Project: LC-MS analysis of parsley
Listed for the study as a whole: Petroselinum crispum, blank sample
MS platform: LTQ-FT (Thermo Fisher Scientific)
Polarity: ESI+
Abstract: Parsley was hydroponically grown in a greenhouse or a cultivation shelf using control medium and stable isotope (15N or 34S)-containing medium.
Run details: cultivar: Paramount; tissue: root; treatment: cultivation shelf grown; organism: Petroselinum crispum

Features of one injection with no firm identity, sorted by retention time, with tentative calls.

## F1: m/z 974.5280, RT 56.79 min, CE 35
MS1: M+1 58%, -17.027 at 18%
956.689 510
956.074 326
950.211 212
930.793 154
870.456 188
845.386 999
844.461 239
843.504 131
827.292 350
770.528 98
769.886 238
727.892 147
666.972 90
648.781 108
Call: Best ion formula, uncertain: C48H80NO19+. A better scan would help confirm this. Some main peaks are unassigned, so the spectrum may be mixed.

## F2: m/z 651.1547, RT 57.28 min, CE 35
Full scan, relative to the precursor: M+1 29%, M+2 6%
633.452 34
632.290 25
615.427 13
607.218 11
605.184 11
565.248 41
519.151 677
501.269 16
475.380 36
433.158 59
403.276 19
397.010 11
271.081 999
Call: Ion formula C29H31O17+; adduct and structure open. A better scan would help confirm this. (p = 0.98).
Peaks:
- 271.081 = C12H15O7+
- 519.151 = C25H27O12+ (C4H4O5 lost)

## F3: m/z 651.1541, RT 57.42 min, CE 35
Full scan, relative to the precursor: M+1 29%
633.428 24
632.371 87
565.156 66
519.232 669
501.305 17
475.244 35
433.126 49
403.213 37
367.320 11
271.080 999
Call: Ion formula C29H31O17+; adduct and structure open. A better scan would help confirm this.

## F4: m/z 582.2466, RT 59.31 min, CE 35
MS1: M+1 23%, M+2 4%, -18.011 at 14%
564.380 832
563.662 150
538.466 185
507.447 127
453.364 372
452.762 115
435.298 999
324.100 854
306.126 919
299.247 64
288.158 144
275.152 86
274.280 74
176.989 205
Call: Formula candidates: C28H41NO10P+ (score 0.27, explains 53%). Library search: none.

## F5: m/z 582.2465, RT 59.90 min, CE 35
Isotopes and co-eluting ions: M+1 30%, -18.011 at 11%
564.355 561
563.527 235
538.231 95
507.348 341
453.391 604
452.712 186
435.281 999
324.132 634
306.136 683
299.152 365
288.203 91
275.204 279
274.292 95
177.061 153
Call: No confident formula. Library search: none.

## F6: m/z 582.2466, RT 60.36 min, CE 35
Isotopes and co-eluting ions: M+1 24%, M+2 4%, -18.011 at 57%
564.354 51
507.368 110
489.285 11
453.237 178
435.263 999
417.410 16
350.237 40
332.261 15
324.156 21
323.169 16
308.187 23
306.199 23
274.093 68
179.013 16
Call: Formula candidates: C28H41NO10P+ (score 0.23, explains 76%). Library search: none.

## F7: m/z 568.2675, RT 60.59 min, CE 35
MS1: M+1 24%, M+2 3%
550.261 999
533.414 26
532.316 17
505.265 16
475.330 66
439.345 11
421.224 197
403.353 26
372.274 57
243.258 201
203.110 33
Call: Formula candidates: C27H42N3O8S+ (score 0.23, explains 61%). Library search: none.

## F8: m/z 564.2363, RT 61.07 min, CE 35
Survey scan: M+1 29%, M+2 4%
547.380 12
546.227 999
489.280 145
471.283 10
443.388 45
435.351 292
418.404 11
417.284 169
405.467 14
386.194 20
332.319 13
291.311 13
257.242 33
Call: Mass differences fit H2O to 546.227. Formula candidates: C21H39N3NaO13+ (score 0.23, explains 44%). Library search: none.

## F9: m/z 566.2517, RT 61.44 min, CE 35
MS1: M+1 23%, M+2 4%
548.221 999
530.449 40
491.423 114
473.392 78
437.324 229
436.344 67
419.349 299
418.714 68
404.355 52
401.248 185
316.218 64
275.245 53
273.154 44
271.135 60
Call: Formula candidates: C27H40N3O8S+ (score 0.10, explains 51%). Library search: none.

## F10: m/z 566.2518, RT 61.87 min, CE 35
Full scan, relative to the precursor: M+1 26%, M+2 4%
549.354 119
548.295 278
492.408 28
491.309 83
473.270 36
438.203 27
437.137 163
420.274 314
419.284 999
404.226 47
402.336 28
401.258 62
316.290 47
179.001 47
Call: Formula candidates: C23H46NNaO9PS+ (score 0.08, explains 68%). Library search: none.

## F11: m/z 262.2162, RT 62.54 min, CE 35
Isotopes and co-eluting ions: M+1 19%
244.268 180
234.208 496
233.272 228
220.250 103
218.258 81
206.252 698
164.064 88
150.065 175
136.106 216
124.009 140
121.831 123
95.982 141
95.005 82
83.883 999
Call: Best ion formula, uncertain: C17H28NO+. Another ion of the same compound would help confirm this. Some main peaks are unassigned, so the spectrum may be mixed.

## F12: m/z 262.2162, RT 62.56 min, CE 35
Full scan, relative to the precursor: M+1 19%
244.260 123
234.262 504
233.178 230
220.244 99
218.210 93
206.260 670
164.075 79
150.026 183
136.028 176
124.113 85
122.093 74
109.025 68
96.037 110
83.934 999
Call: Best ion formula, uncertain: C17H28NO+. Another ion of the same compound would help confirm this. Some main peaks are unassigned, so the spectrum may be mixed.

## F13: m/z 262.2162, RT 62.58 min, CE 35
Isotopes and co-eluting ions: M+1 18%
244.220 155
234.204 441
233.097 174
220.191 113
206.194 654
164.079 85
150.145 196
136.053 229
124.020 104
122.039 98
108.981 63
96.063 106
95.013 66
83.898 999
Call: Best ion formula, uncertain: C17H28NO+. Another ion of the same compound would help confirm this. Some main peaks are unassigned, so the spectrum may be mixed.

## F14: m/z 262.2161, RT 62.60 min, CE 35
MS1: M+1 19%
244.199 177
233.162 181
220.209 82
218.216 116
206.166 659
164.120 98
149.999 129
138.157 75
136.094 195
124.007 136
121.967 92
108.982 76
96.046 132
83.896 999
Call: Best ion formula, uncertain: C17H28NO+. Another ion of the same compound would help confirm this. Some main peaks are unassigned, so the spectrum may be mixed.

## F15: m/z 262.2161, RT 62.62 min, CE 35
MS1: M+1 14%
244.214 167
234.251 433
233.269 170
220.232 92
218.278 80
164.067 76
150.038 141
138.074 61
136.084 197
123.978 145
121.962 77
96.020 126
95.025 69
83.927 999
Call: Best ion formula, uncertain: C17H28NO+. Another ion of the same compound would help confirm this. Some main peaks are unassigned, so the spectrum may be mixed.

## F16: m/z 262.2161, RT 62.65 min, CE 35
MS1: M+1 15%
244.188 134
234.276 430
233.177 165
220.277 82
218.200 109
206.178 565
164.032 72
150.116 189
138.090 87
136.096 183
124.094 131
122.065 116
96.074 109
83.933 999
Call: Best ion formula, uncertain: C17H28NO+. Another ion of the same compound would help confirm this. Some main peaks are unassigned, so the spectrum may be mixed.

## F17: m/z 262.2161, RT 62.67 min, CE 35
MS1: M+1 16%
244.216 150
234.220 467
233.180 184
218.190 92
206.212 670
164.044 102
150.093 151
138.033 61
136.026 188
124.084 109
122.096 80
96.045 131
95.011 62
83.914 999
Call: Best ion formula, uncertain: C17H28NO+. Another ion of the same compound would help confirm this. Some main peaks are unassigned, so the spectrum may be mixed.

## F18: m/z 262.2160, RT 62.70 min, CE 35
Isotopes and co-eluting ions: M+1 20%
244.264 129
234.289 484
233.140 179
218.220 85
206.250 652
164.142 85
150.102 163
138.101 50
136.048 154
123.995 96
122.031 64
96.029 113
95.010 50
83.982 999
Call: Best ion formula, uncertain: C17H28NO+. Another ion of the same compound would help confirm this. Some main peaks are unassigned, so the spectrum may be mixed.

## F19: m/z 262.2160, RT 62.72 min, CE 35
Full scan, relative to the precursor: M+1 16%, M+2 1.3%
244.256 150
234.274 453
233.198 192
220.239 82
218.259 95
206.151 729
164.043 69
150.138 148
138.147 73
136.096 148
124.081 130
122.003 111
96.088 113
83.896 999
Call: Best ion formula, uncertain: C17H28NO+. Another ion of the same compound would help confirm this. Some main peaks are unassigned, so the spectrum may be mixed.

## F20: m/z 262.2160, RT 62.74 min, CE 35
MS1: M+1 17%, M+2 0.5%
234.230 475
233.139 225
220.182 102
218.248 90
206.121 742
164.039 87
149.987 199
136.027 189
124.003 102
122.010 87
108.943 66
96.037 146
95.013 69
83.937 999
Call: Best ion formula, uncertain: C17H28NO+. Another ion of the same compound would help confirm this. Some main peaks are unassigned, so the spectrum may be mixed.

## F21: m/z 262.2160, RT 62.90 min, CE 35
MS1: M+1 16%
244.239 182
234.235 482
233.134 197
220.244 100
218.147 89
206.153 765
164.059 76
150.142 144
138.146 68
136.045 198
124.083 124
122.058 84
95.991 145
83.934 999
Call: Mass differences fit C4H8 to 206.153. No confident formula. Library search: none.

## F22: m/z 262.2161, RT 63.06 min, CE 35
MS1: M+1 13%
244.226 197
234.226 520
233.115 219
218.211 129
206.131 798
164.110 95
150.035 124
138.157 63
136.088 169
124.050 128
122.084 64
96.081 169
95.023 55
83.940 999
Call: Small ions: 96.081 C6H10N+. No confident formula. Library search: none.

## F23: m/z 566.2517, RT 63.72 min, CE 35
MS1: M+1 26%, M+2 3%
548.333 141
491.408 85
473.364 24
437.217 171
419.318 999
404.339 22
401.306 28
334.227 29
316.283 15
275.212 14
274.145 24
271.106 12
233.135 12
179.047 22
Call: Formula candidates: C30H41KNO7+ (score 0.25, explains 68%). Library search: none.

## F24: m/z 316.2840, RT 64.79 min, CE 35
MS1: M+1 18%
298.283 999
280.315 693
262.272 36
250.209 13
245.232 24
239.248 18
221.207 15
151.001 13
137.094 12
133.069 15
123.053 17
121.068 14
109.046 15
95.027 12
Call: Best ion formula, uncertain: C18H38NO3+. A better scan would help confirm this. Some main peaks are unassigned, so the spectrum may be mixed.

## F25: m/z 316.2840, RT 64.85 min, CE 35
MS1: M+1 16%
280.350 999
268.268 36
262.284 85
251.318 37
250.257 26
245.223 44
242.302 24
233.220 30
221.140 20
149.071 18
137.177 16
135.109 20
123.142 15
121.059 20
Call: Best ion formula, uncertain: C18H38NO3+. A better scan would help confirm this. Some main peaks are unassigned, so the spectrum may be mixed.

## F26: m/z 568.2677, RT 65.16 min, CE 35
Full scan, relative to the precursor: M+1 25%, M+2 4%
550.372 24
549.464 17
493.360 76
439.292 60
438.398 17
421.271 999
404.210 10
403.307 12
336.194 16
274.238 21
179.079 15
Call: Formula candidates: C27H42N3O8S+ (score 0.13, explains 73%). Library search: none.

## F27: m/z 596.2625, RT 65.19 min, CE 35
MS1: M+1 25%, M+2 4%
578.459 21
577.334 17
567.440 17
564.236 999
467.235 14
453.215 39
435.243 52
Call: Mass differences fit CH4O to 564.236. Formula candidates: C29H43NO10P+ (score 0.33, explains 79%). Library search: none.

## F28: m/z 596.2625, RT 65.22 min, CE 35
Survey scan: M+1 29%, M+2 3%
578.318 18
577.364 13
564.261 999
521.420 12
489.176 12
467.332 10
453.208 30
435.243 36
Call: Formula candidates: C34H40F2NO4S+ (score 0.21, explains 76%). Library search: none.

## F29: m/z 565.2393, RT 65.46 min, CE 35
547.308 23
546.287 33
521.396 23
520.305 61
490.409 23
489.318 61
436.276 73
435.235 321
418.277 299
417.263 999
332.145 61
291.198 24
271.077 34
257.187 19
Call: Formula candidates: C28H41N2O6S2+ (score 0.17, explains 72%). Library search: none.
